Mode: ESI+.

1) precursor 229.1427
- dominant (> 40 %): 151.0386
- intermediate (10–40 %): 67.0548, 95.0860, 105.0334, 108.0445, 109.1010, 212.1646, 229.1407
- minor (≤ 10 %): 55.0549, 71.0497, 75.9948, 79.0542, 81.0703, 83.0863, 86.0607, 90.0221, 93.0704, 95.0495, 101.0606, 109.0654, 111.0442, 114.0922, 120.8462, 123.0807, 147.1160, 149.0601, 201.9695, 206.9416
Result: Ion formula probably C12H21O4+. A better scan would help confirm this. RT = 474 s

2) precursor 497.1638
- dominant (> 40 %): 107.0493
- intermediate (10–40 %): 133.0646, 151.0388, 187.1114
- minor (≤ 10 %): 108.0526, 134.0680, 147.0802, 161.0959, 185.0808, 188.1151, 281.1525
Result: Likely formula C23H28O12 ([M+H]+, ion C23H29O12+). A better scan would help confirm this. Estimated probability 0.92. RT = 475 s.
Peak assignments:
107.0493 C7H7O+
133.0646 C9H9O+
147.0802 C10H11O+
151.0388 C8H7O3+
161.0959 C11H13O+
187.1114 C13H15O+
281.1525 C19H21O2+
Chance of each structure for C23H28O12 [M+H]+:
COc1cc(C(=O)OCC2OC(Oc3cc(OC)c(OC)c(OC)c3)C(O)C(O)C2O)ccc1O: 0.11
not listed: 0.89

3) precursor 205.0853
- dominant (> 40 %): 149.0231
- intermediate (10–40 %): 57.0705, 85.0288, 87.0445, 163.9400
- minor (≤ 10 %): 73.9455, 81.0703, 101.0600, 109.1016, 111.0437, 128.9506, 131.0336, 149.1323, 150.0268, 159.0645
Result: [M+H-H2O]+ of C12H14O4; best candidate, uncertain: Monobutyl phthalate, CCCCOC(=O)c1ccccc1C(=O)O. Estimated probability 0.64. RT = 475 s.
Peak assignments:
57.0705 C4H9+
85.0288 C4H5O2+
87.0445 C4H7O2+
149.0231 C8H5O3+ loss of C4H8
Chance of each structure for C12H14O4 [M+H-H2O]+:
Monobutyl phthalate, CCCCOC(=O)c1ccccc1C(=O)O: 0.64
not listed: 0.36

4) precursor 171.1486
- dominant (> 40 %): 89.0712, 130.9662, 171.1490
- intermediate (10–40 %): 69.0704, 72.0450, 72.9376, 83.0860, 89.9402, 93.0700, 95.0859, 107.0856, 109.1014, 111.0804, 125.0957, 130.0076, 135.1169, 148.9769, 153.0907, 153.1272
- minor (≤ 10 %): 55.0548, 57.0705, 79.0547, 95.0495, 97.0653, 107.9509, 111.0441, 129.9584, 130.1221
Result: The ion is C9H19N2O+. Estimated probability 0.96. RT = 475 s.
Peak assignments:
55.0548 C4H7+
57.0705 C4H9+
69.0704 C5H9+
72.0450 C3H6NO+ loss of C6H13N
79.0547 C6H7+ loss of C3H12N2O
83.0860 C6H11+ loss of C3H8N2O
89.0712 C3H9N2O+ loss of C6H10
93.0700 C7H9+ loss of C2H10N2O
95.0859 C7H11+ loss of C2H8N2O
97.0653 C6H9O+ loss of C3H10N2
107.0856 C8H11+ loss of CH8N2O
109.1014 C8H13+ loss of CH6N2O
111.0804 C7H11O+ loss of C2H8N2
125.0957 C8H13O+ loss of CH6N2
130.1221 C7H16NO+ loss of C2H3N
171.1490 C9H19N2O+ (precursor)

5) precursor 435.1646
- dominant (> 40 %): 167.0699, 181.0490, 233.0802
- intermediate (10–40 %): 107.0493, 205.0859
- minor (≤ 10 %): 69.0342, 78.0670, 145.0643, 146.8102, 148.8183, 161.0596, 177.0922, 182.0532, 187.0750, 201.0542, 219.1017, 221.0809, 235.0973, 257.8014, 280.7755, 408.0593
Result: [M+H]+ of C22H26O9; best candidate, uncertain: Ciwujiatone, COc1cc(C(=O)C2COC(c3cc(OC)c(O)c(OC)c3)C2CO)cc(OC)c1O. Likely class: Furanoid lignans. Estimated probability 0.63. RT = 476 s.
Peak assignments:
107.0493 C7H7O+
167.0699 C9H11O3+
181.0490 C9H9O4+
187.0750 C12H11O2+
201.0542 C12H9O3+
205.0859 C12H13O3+
219.1017 C13H15O3+
221.0809 C12H13O4+
233.0802 C13H13O4+
Chance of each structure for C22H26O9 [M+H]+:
Ciwujiatone, COc1cc(C(=O)C2COC(c3cc(OC)c(O)c(OC)c3)C2CO)cc(OC)c1O: 0.63
not listed: 0.37

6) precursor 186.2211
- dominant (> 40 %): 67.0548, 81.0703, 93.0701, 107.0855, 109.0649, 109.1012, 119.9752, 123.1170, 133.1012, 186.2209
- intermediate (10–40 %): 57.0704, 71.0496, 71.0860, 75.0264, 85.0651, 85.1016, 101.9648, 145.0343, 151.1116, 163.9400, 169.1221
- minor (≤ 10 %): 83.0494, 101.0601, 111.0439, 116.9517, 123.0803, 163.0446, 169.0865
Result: The ion is C12H28N+. Some main peaks are unassigned, so the spectrum may be mixed. RT = 476 s

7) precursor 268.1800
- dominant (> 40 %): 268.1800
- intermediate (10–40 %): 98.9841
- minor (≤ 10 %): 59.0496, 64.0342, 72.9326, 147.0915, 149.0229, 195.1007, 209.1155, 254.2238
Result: Ion formula probably C17H22N3+. RT = 477 s

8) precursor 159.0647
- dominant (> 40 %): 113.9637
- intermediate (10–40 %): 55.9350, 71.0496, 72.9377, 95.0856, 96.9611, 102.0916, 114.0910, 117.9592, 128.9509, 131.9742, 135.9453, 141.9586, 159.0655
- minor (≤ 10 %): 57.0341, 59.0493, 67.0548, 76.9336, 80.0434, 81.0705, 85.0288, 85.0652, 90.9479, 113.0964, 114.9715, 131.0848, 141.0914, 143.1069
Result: The ion is C7H11O4+. A better scan would help confirm this. Some main peaks are unassigned, so the spectrum may be mixed. RT = 478 s

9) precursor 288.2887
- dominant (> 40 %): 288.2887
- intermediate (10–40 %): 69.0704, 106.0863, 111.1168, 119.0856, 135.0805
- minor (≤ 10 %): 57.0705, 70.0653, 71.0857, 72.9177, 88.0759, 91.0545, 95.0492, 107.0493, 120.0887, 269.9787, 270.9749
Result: The ion is C17H38NO2+. Estimated probability 0.95. RT = 478 s.
Peak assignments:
57.0705 C4H9+
69.0704 C5H9+
70.0653 C4H8N+
71.0857 C5H11+
88.0759 C4H10NO+
106.0863 C4H12NO2+
111.1168 C8H15+
288.2887 C17H38NO2+ (precursor)

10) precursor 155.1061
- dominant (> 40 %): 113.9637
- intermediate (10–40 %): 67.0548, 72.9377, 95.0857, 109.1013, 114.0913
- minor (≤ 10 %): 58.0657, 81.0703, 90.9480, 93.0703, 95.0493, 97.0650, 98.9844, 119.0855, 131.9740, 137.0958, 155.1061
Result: Likely formula C9H14O2 ([M+H]+, ion C9H15O2+). Some main peaks are unassigned, so the spectrum may be mixed. RT = 480 s

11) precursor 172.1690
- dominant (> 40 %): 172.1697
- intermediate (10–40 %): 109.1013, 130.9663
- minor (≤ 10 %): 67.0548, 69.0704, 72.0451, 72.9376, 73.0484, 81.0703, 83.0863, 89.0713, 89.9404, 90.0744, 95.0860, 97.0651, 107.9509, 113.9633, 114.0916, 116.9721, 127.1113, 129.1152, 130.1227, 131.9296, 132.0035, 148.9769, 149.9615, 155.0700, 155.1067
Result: Likely formula C10H21NO ([M+H]+, ion C10H22NO+). RT = 480 s

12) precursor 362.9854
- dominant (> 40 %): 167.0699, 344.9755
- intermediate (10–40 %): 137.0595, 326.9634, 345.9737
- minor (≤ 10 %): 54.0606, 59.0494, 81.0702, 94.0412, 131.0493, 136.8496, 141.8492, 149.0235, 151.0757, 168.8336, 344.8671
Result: Mass differences fit H2O to 344.9755. Low-mass fragments fit 81.0702 C6H9+. Formula candidates: C16H12BrO5+ 0.50. RT = 481 s

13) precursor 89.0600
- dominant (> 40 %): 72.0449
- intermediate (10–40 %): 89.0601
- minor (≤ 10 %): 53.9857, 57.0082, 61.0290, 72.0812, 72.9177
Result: Ion formula probably C4H9O2+. May be an in-source fragment. Some main peaks are unassigned, so the spectrum may be mixed. RT = 481 s

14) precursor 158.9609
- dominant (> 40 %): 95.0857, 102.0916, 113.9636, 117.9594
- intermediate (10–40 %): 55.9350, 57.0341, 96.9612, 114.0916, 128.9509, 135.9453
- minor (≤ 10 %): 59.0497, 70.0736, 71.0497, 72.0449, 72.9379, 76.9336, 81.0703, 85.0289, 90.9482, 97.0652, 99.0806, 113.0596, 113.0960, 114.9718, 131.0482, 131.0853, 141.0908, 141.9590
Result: Likely iron adduct ion: FeC3H5NO3+. Estimated probability 0.97. RT = 482 s

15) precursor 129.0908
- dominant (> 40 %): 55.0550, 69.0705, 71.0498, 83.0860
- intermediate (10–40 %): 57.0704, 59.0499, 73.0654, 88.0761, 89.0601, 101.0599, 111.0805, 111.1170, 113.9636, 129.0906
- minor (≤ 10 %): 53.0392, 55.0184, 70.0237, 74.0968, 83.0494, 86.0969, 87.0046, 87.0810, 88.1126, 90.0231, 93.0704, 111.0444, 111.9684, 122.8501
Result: Likely formula C7H12O2 ([M+H]+, ion C7H13O2+). Estimated probability 0.89. RT = 482 s.
Peak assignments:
55.0184 C3H3O+ loss of C4H10O
55.0550 C4H7+ loss of C3H6O2
57.0704 C4H9+ loss of C3H4O2
59.0499 C3H7O+ loss of C4H6O
69.0705 C5H9+ loss of C2H4O2
71.0498 C4H7O+ loss of C3H6O
73.0654 C4H9O+ loss of C3H4O
83.0494 C5H7O+ loss of C2H6O
83.0860 C6H11+ loss of CH2O2
93.0704 C7H9+ loss of 2 H2O
101.0599 C5H9O2+ loss of C2H4
111.0805 C7H11O+ loss of H2O
129.0906 C7H13O2+ (precursor)

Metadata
The study covers: Bacteria, Fungi
Mass spectrometer: Q Exactive Plus
Sample: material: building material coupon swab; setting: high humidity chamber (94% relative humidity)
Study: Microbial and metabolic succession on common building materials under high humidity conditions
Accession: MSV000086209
